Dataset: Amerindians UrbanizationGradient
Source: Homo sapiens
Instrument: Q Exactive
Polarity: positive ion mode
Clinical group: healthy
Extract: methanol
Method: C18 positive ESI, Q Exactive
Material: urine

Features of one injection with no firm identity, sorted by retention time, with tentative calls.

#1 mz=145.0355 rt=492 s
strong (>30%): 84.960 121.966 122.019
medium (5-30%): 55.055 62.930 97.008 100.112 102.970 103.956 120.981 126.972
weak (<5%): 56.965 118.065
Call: Formula: undetermined. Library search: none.

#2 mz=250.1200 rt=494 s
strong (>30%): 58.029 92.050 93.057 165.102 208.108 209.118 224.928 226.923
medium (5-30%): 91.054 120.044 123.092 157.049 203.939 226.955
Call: Likely formula C12H15N3O3 ([M+H]+, ion C12H16N3O3+). (p = 0.89).
Peak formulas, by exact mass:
58.029: C2H4NO+
91.054: C7H7+
92.050: C6H6N+
93.057: C6H7N+•
120.044: C7H6NO+
123.092: C7H11N2+
157.049: C5H7N3O3+•
165.102: C9H13N2O+ (C3H3NO2 lost)
208.108: C10H14N3O2+ (C2H2O lost)

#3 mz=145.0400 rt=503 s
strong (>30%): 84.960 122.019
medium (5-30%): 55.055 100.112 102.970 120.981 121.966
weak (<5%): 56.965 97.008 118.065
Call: Low-mass fragments fit 55.055 C4H7+. Formula: undetermined. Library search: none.

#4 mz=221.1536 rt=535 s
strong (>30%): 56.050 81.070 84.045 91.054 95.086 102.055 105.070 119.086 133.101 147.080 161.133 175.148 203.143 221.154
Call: Ion formula C14H21O2+; adduct and structure open. (p = 1.00).
Peak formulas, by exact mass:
81.070: C6H9+
91.054: C7H7+
95.086: C7H11+
105.070: C8H9+
119.086: C9H11+
133.101: C10H13+ (C4H8O2 lost)
147.080: C10H11O+ (C4H10O lost)
161.133: C12H17+ (C2H4O2 lost)
175.148: C13H19+ (CH2O2 lost)
203.143: C14H19O+ (H2O lost)
221.154: precursor

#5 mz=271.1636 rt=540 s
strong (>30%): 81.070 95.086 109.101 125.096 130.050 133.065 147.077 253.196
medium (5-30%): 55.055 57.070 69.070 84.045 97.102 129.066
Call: Tentatively the lipid FA 8:1 amide of glutamine (C13H22N2O4, [M+H]+). This scan alone may not settle the call. (p = 0.55).
Peak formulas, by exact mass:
55.055: C4H7+
57.070: C4H9+
69.070: C5H9+
81.070: C6H9+
84.045: C4H6NO+
95.086: C7H11+
97.102: C7H13+
109.101: C8H13+
125.096: C8H13O+
129.066: C5H9N2O2+
130.050: C5H8NO3+
133.065: C9H9O+
147.077: C5H11N2O3+
